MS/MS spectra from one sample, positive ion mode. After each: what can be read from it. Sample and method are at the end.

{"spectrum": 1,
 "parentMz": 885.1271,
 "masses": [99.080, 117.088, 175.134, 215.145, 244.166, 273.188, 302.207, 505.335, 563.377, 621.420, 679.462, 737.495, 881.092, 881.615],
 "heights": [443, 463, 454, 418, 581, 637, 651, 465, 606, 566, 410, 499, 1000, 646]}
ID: No formula scored well. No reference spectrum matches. Eluted at 8.7 min.

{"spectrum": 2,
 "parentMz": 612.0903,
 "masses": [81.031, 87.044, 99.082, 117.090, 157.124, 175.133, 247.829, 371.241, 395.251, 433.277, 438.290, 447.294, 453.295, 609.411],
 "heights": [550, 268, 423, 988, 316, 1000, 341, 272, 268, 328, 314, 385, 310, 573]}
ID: Tentative composition C33H19NNaO10+. Much of the strong signal is not assigned to this ion. Eluted at 8.7 min.

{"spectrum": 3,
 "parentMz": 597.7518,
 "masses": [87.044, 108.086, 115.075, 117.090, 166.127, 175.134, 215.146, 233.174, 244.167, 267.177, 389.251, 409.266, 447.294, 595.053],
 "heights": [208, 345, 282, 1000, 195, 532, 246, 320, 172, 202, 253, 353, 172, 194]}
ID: By mass alone: 115.075 C6H11O2+, 87.044 C4H7O2+. No formula scored well. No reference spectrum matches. Eluted at 8.7 min.

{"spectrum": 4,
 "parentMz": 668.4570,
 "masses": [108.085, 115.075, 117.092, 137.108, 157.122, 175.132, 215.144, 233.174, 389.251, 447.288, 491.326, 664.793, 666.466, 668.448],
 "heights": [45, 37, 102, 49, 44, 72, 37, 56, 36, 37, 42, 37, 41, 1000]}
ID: By mass alone: 157.122 C9H17O2+, 115.075 C6H11O2+. No formula scored well. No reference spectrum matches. Eluted at 8.7 min.

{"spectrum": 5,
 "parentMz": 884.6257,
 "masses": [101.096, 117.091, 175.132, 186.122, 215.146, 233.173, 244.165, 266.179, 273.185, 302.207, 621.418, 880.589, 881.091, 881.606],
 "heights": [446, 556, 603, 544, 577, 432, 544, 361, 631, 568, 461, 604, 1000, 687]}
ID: By mass alone: 117.091 C6H13O2+, 101.096 C6H13O+. No formula scored well. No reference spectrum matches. Eluted at 8.7 min.

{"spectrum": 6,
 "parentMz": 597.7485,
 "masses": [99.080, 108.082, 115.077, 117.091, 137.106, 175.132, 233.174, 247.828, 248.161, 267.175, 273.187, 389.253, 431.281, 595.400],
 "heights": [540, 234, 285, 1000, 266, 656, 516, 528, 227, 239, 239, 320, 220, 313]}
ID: By mass alone: 117.091 C6H13O2+. No formula scored well. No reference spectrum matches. Eluted at 8.7 min.

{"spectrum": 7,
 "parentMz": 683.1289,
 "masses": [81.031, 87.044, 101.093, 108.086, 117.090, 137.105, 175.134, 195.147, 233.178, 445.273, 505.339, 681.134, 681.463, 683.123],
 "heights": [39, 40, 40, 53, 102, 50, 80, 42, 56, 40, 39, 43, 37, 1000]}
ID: By mass alone: 87.044 C4H7O2+. No formula scored well. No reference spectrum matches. Eluted at 8.7 min.

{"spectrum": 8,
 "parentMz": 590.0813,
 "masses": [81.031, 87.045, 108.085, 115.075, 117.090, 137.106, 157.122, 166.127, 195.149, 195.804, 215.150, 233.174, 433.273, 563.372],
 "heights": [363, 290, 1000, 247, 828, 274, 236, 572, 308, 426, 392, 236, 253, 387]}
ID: By mass alone: 137.106 C8H13N2+, 115.075 C6H11O2+. No formula scored well. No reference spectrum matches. Eluted at 8.7 min.

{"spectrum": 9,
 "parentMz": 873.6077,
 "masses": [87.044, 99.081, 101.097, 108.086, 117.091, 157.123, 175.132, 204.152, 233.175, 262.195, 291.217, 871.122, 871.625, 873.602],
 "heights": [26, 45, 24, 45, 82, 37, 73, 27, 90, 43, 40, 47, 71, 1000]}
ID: By mass alone: 157.123 C9H17O2+, 117.091 C6H13O2+, 101.097 C6H13O+, 87.044 C4H7O2+. No formula scored well. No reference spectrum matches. Eluted at 8.7 min.

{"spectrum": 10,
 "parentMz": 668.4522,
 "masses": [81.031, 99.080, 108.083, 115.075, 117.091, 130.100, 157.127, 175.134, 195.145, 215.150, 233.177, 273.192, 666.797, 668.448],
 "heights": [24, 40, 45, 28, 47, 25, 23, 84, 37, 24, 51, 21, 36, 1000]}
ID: By mass alone: 117.091 C6H13O2+, 115.075 C6H11O2+. No formula scored well. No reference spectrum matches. Eluted at 8.7 min.

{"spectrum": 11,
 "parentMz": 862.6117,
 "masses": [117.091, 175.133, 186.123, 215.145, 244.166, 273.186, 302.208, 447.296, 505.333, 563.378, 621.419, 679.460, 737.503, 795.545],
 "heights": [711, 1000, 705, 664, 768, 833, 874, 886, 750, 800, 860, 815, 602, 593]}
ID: By mass alone: 117.091 C6H13O2+. No formula scored well. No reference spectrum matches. Eluted at 8.8 min.

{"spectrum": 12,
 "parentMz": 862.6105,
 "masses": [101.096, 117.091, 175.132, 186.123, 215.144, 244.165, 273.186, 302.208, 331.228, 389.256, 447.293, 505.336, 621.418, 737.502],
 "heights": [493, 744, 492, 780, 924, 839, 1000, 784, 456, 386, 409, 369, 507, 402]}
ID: By mass alone: 117.091 C6H13O2+, 101.096 C6H13O+. No formula scored well. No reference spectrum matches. Eluted at 8.8 min.

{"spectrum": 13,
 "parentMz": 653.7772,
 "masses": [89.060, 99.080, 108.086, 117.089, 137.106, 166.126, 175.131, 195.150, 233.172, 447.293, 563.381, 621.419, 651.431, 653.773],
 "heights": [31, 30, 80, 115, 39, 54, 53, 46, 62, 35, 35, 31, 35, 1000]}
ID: By mass alone: 89.060 C4H9O2+. Often a marker: 89.060 (polyethylene glycol unit); isomers are possible. No formula scored well. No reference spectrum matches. Eluted at 8.8 min.

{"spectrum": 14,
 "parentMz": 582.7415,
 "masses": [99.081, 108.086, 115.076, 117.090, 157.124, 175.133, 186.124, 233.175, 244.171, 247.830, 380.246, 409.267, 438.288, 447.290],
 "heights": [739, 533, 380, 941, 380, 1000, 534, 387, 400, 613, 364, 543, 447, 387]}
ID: By mass alone: 99.081 C6H11O+. No formula scored well. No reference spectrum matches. Eluted at 8.8 min.

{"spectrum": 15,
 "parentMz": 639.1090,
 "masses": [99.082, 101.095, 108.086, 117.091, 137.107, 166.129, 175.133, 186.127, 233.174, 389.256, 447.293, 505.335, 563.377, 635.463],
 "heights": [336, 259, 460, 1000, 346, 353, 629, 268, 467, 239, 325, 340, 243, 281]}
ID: By mass alone: 137.107 C8H13N2+, 117.091 C6H13O2+. No formula scored well. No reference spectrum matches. Eluted at 8.8 min.
